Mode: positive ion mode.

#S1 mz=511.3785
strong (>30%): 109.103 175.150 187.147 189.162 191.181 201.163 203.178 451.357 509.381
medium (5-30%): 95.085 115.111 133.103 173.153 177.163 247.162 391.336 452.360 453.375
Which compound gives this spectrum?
Mass differences fit C2H4O2 to 451.357. By mass alone: 95.085 C7H11+. RT = 500 s

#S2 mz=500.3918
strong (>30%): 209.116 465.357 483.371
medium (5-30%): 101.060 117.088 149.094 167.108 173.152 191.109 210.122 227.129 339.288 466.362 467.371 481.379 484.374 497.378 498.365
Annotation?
Ion formula C28H54NO6+; adduct and structure open. This scan alone may not settle the call. RT = 502 s

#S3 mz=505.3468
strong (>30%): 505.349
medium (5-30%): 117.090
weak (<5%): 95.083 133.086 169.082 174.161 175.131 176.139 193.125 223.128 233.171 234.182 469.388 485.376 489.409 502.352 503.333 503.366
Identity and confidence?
Ion formula probably C28H50NaO6+. This ion alone may not settle the call. RT = 504 s

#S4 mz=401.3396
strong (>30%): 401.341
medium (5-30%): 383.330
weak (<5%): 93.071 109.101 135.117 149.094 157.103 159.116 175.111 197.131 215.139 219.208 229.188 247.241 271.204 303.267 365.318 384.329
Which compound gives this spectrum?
Likely 7-Oxocholesterol, CC(C)CCCC(C)C1CCC2C3C(=O)C=C4CC(O)CCC4(C)C3CCC12C or a close isomer (C27H44O2, [M+H]+). RT = 507 s.
Annotated peaks: m/z 401.341 C27H45O2+ (precursor) | m/z 383.330 C27H43O+ (H2O lost) | m/z 365.318 C27H41+ (2 H2O lost) | m/z 303.267 C21H35O+ (C6H10O lost) | m/z 271.204 C19H27O+ | m/z 247.241 C18H31+ | m/z 219.208 C16H27+ | m/z 197.131 C15H17+ | m/z 175.111 C12H15O+ | m/z 159.116 C12H15+ | m/z 135.117 C10H15+ | m/z 109.101 C8H13+
Candidates for C27H44O2 [M+H]+, with the chance of each: 40% 7-Oxocholesterol, CC(C)CCCC(C)C1CCC2C3C(=O)C=C4CC(O)CCC4(C)C3CCC12C | 9% 7-Dehydrocholesterol 5,6-oxide, CC(C)CCCC(C)C1CCC2C3=CC4OC45CC(O)CCC5(C)C3CCC21C | 6% CC(C)CCCC(C)C1CCC2C3C(O)CC4=CCC(=O)CC4(C)C3CCC12C | 6% CC(C)CCCC(C)C1CCC2C3C(C=O)=C4CC(O)CCC4(C)C3CCC12C | 39% not listed

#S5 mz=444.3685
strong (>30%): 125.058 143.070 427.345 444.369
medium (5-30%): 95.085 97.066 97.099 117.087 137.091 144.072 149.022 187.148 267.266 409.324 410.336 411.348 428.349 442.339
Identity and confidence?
Ion formula probably C25H50NO5+. This scan alone may not settle the call. RT = 515 s

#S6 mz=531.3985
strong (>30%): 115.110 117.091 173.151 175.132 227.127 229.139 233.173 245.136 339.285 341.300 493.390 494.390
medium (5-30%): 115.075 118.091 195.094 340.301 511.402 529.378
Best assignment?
No confident match or formula. RT = 520 s

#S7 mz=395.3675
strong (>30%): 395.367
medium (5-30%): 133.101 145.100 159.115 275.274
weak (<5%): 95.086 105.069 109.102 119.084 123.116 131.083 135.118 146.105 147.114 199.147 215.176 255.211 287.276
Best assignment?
Ion formula probably C29H47+. RT = 525 s.
Annotated peaks: m/z 395.367 C29H47+ (precursor) | m/z 275.274 C20H35+ | m/z 255.211 C19H27+ | m/z 199.147 C15H19+ | m/z 159.115 C12H15+ | m/z 145.100 C11H13+ | m/z 133.101 C10H13+ | m/z 123.116 C9H15+ | m/z 109.102 C8H13+ | m/z 105.069 C8H9+ | m/z 95.086 C7H11+
Candidates, with the chance of each: 19% Ikshusterol, CCC(CCC(C)C1CCC2C3C(O)C=C4CC(O)CCC4(C)C3CCC12C)C(C)C as [M+H-2H2O]+ | 4% Stigmast-4-ene-3,6-diol, CCC(CCC(C)C1CCC2C3CC(O)C4=CC(O)CCC4(C)C3CCC12C)C(C)C as [M+H-2H2O]+ | 4% CCC(CCC(C)C1CCC2C3C=CC4=CC=CCC4(C)C3CCC12C)C(C)C as [M+H]+ | 73% not listed

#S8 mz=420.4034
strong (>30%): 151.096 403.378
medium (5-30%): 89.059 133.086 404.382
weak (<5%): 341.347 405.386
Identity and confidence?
[M+NH4]+ of C24H50O4; a weak lead is 2-[2-(2-octadecoxyethoxy)ethoxy]ethanol, CCCCCCCCCCCCCCCCCCOCCOCCOCCO or something close to it. RT = 537 s.
Annotated peaks: m/z 403.378 C24H51O4+ (NH3 lost) | m/z 151.096 C6H15O4+
Candidates for C24H50O4 [M+NH4]+, with the chance of each: 51% 2-[2-(2-octadecoxyethoxy)ethoxy]ethanol, CCCCCCCCCCCCCCCCCCOCCOCCOCCO | 3% CC(C)CCCCCCCCCCCCCCCOCCOCCOCCO (in silico) | 46% not listed

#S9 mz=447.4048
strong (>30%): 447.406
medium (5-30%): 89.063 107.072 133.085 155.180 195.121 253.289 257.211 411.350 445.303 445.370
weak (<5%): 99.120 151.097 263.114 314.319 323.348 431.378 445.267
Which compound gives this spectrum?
Ion formula probably C26H55O5+. RT = 537 s

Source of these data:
Organism listed for the study: Homo sapiens
Acquired on: maXis
Preparation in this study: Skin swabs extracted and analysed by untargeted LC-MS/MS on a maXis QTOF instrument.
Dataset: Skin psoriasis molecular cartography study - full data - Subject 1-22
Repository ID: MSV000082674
